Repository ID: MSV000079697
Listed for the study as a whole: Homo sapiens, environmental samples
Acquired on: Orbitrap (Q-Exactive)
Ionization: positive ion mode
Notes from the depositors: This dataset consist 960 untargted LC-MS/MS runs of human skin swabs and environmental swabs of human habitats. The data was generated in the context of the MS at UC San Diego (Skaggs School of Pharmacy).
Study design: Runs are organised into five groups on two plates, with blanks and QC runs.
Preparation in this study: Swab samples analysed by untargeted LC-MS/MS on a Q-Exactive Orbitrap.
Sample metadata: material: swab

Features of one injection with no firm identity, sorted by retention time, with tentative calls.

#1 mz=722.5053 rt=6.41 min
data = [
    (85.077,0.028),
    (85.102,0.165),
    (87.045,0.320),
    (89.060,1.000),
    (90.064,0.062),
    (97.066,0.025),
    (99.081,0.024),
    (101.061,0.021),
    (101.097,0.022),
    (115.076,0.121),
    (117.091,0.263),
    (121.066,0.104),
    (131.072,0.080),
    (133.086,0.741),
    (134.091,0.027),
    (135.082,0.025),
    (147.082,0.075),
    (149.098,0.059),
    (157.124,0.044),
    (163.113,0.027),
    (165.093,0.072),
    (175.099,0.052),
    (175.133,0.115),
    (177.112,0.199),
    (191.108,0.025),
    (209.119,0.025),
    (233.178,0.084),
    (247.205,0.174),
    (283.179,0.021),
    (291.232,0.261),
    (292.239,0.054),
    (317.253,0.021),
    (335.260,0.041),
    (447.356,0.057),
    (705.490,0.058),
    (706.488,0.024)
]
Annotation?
Peaks explained: 117.091 C6H13O2+, 89.060 C4H9O2+, 87.045 C4H7O2+. Tentatively CCCCCCCCCc1ccc(OCCOCCOCCOCCOCCOCCOCCOCCOCCOCCOCCO)cc1 or a related isomer (C37H68O12, [M+NH4]+). Class: Phenol ethers. (p = 0.52).
Possible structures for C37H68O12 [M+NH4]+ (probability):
CCCCCCCCCc1ccc(OCCOCCOCCOCCOCCOCCOCCOCCOCCOCCOCCO)cc1 0.34
CCCCCCC(C)(C)c1ccc(OCCOCCOCCOCCOCCOCCOCCOCCOCCOCCOCCO)cc1 0.09
CCC(C)CCC(CC)c1ccc(OCCOCCOCCOCCOCCOCCOCCOCCOCCOCCOCCO)cc1 0.04
other 0.53

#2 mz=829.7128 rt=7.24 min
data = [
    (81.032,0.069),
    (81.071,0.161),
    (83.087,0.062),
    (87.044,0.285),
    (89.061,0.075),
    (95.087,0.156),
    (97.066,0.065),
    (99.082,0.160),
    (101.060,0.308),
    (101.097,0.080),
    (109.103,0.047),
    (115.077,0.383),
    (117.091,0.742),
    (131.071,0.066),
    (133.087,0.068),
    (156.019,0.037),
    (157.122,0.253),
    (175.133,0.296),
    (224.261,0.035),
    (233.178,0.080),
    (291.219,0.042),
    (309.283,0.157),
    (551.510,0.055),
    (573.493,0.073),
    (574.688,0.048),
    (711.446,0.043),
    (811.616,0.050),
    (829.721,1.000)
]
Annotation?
Small ions: 117.091 C6H13O2+, 101.060 C5H9O2+, 87.044 C4H7O2+.

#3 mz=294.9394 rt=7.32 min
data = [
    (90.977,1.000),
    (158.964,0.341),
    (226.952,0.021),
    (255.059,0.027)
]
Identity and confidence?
Reads as inorganic or metal-containing ion. (p = 0.80)

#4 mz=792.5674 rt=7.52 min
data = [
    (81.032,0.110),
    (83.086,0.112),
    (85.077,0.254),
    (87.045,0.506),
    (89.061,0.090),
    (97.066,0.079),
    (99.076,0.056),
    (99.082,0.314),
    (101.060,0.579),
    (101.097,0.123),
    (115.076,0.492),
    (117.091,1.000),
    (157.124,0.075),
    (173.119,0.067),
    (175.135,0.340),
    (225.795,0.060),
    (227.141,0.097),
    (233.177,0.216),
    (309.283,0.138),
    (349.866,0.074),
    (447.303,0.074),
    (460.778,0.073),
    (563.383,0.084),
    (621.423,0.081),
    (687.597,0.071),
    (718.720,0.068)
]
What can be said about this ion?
Small ions: 117.091 C6H13O2+, 115.076 C6H11O2+, 101.060 C5H9O2+, 87.045 C4H7O2+.

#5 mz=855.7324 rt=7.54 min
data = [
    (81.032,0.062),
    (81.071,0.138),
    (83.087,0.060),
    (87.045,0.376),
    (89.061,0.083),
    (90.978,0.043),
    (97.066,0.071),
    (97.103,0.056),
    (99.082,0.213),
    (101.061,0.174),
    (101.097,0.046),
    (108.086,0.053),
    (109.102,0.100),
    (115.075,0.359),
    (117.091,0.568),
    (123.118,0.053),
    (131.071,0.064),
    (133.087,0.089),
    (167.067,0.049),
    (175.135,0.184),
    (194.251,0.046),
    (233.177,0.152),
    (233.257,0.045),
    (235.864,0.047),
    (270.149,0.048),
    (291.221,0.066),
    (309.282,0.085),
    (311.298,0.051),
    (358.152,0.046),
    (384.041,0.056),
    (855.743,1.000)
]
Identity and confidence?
Tentative composition C53H98NaO6+.

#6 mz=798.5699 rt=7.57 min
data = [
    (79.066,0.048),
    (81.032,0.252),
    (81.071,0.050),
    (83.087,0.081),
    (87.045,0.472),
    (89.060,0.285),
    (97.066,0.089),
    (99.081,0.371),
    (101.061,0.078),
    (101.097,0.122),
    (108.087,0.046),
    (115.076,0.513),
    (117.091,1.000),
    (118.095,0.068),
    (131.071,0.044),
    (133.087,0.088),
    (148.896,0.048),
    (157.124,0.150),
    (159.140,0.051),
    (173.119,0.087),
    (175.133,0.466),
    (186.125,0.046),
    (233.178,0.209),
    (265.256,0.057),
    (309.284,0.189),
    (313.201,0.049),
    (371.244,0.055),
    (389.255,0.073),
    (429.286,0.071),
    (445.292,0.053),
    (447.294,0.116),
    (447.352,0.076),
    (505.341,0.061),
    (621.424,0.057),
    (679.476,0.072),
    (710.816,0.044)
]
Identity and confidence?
Small ions: 117.091 C6H13O2+, 115.076 C6H11O2+, 99.081 C6H11O+, 89.060 C4H9O2+, 87.045 C4H7O2+. Commonly read as 89.060 (polyethylene glycol unit), though other structures fit.

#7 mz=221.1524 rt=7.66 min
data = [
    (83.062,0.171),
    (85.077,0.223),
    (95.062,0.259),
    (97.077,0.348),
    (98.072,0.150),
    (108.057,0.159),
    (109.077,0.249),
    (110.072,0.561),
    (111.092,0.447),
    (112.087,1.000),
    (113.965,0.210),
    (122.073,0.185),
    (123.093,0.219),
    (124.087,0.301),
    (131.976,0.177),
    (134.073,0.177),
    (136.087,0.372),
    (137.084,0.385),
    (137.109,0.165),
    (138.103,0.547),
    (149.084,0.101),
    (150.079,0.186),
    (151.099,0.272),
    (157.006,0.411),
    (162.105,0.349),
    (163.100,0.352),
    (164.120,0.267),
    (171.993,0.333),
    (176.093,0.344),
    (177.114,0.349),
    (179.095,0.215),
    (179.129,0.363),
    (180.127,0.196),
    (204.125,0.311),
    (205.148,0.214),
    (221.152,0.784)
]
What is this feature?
Losses from the precursor: NH3 to 204.125. Small ions: 138.103 C7H12N3+, 136.087 C7H10N3+, 124.087 C6H10N3+.

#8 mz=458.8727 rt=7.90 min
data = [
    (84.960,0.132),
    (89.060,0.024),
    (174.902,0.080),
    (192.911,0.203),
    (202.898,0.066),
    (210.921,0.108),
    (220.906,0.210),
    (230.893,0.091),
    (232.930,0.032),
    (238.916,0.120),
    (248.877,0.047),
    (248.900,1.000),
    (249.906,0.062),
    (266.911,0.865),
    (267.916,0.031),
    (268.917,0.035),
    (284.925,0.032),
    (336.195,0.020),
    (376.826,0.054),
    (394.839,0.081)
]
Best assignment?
Reads as inorganic or metal-containing ion. (p = 0.80)

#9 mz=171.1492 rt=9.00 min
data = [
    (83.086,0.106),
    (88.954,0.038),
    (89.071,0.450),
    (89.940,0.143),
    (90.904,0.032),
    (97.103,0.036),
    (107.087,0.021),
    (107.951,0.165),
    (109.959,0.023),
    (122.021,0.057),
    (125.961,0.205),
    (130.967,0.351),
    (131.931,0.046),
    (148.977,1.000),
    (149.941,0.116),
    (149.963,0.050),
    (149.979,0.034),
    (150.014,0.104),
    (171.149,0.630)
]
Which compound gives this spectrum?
Ion formula C9H19N2O+; adduct and structure open. This scan alone may not settle the call. Much of the strong signal is not assigned to this ion.
